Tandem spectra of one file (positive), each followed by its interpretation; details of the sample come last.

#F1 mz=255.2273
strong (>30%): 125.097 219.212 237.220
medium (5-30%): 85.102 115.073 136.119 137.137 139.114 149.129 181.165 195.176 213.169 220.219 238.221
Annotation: No annotation. Eluted at 365 s.

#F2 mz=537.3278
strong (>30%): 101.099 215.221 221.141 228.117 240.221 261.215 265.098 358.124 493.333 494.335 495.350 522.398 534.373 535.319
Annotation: Unknown. Eluted at 367 s.

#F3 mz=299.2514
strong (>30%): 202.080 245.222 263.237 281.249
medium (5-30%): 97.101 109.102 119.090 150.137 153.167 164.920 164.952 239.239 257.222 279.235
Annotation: Mass differences fit 3 H2O to 245.222. Low-mass fragments fit 109.102 C8H13+, 97.101 C7H13+. Eluted at 409 s.

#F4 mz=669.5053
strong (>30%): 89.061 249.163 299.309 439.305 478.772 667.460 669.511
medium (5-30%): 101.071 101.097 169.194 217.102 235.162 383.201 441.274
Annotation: Low-mass fragments fit 169.194 C12H25+, 101.071 C4H9N2O+, 89.061 C4H9O2+. Possible markers: 89.061 (polyethylene glycol unit). Eluted at 457 s.

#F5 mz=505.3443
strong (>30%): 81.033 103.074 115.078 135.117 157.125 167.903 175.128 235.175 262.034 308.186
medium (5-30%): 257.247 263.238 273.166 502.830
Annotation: Low-mass fragments fit 135.117 C10H15+. Eluted at 469 s.

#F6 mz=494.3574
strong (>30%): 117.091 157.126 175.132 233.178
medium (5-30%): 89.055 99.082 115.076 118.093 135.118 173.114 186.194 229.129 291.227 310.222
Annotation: Low-mass fragments fit 135.118 C10H15+, 99.082 C6H11O+. Eluted at 469 s.

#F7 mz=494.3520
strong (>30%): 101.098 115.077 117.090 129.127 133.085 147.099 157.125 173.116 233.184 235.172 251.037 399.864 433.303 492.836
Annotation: Low-mass fragments fit 101.098 C6H13O+. Eluted at 471 s.

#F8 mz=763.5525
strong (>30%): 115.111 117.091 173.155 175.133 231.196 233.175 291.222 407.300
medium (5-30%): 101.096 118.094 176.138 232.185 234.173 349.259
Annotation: Low-mass fragments fit 173.155 C10H21O2+. Eluted at 517 s.

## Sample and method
Species: Homo sapiens
Acquired on: maXis
Preparation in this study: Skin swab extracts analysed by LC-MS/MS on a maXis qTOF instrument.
Material: skin swab extract
Data set: skin swabs
